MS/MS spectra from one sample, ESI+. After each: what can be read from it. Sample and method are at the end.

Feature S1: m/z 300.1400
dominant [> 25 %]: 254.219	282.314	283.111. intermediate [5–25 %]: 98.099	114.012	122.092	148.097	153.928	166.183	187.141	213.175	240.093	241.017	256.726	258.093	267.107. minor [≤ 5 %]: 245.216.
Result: Precursor loses C3H6 to 258.093. Low-mass fragments fit 148.097 C6H14NO3+. Eluted at 32.3 min.

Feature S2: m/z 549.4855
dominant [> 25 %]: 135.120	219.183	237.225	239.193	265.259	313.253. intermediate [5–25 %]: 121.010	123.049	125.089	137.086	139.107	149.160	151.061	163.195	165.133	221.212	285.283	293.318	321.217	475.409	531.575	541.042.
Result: The ion is C35H65O4+. This scan alone may not settle the call. Some main peaks are unassigned, so the spectrum may be mixed. Eluted at 22.1 min.

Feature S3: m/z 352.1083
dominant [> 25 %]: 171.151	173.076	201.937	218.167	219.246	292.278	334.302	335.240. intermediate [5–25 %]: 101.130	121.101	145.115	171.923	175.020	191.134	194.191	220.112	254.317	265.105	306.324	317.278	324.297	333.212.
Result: The ion is C17H19N3NaO2S+. Another ion of the same compound would help confirm this. Some main peaks are unassigned, so the spectrum may be mixed. Eluted at 3.3 min.

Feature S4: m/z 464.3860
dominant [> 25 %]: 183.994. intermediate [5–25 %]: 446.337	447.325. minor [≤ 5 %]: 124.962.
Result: The ion is C25H55NO4P+. This scan alone may not settle the call. Eluted at 10.0 min.

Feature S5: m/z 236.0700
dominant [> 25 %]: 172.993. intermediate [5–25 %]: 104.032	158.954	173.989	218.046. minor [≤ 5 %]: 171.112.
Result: The ion is C10H15NNaO2S+. Another ion of the same compound would help confirm this. Some main peaks are unassigned, so the spectrum may be mixed. Eluted at 2.6 min.

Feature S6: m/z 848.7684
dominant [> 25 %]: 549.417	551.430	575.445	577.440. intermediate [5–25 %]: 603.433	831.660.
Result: The ion is C53H102NO6+. This scan alone may not settle the call. Some main peaks are unassigned, so the spectrum may be mixed. Eluted at 29.5 min.

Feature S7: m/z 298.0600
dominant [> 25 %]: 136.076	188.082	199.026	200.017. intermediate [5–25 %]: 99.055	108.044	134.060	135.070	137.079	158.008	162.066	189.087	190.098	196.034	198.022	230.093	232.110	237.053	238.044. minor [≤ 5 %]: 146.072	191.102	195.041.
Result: Low-mass fragments fit 136.076 C8H10NO+, 108.044 C6H6NO+, 99.055 C4H7N2O+. Commonly read as 136.076 (tyrosine immonium), though other structures fit. Eluted at 2.3 min.

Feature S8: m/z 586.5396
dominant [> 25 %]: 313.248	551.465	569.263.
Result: Best ion formula, uncertain: C35H72NO5+. Some main peaks are unassigned, so the spectrum may be mixed. Eluted at 23.1 min.

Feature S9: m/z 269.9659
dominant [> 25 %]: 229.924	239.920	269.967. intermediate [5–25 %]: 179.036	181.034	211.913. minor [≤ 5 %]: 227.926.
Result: Likely inorganic or metal-containing ion. Confidence 0.80. Eluted at 0.1 min.

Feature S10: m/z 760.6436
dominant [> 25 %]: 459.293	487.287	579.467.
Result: The ion is C47H86NO6+. This scan alone may not settle the call. Some main peaks are unassigned, so the spectrum may be mixed. Eluted at 25.8 min.

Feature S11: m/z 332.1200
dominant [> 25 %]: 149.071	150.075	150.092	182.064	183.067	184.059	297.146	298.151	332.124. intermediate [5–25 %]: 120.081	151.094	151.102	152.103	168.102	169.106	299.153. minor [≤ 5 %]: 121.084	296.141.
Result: Low-mass fragments fit 150.092 C9H12NO+, 120.081 C8H10N+. Eluted at 3.2 min.

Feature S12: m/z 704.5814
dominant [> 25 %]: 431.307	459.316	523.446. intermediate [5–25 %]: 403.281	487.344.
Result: The ion is C43H78NO6+. This scan alone may not settle the call. Some main peaks are unassigned, so the spectrum may be mixed. Eluted at 24.2 min.

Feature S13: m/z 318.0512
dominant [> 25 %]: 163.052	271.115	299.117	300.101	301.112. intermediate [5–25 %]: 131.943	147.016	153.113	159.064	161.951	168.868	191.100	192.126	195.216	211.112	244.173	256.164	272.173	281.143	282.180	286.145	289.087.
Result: Best ion formula, uncertain: C12H13N3NaO4S+. Another ion of the same compound would help confirm this. Some main peaks are unassigned, so the spectrum may be mixed. Eluted at 2.3 min.

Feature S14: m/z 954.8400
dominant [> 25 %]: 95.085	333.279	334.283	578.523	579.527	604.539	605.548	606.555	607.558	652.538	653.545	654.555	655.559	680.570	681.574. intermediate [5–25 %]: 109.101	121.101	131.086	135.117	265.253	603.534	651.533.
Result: The ion is C61H110NO6+. What was isolated is the M+2 isotope of that ion. Eluted at 27.9 min.

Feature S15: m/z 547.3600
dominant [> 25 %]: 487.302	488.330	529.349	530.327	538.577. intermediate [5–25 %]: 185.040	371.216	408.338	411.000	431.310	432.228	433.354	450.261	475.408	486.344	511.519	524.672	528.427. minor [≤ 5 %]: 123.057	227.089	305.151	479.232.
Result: Best ion formula, uncertain: C30H52NaO7+. Confidence 0.62. Eluted at 6.0 min.
Fragment ions: 227.089 C9H16NaO5+ | 433.354 C24H49O6+ | 487.302 C27H44NaO6+ (loss of C3H8O) | 529.349 C30H50NaO6+ (loss of H2O)

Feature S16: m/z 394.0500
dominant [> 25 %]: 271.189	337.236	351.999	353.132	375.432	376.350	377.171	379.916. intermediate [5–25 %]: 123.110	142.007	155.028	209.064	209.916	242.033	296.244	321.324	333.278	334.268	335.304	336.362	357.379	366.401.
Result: Not annotated. Eluted at 3.2 min.

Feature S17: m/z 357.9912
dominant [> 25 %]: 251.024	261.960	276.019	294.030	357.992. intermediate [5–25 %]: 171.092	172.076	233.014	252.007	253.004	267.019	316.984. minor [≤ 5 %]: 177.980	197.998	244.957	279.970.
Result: Probably not a sample metabolite as such: iron adduct ion, FeC16H13NO3Cl+. Confidence 0.81. Eluted at 2.3 min.

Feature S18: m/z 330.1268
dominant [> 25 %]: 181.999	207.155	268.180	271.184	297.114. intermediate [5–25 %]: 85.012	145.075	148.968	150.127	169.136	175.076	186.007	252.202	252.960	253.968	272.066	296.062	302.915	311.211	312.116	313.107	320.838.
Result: The ion is C17H20N3O2S+. This scan alone may not settle the call. Some main peaks are unassigned, so the spectrum may be mixed. Eluted at 3.8 min.

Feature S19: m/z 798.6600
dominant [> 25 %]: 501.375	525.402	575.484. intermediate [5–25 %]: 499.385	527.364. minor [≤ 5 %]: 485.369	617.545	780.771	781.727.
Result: The ion is C50H88NO6+. This scan alone may not settle the call. Some main peaks are unassigned, so the spectrum may be mixed. Eluted at 25.5 min.

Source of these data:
Organism or sample type: Homo sapiens
Instrument: LTQ Velos ETD
Clinical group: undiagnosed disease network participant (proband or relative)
Method: LC-MS/MS lipidomics, positive mode
Material: blood plasma
Data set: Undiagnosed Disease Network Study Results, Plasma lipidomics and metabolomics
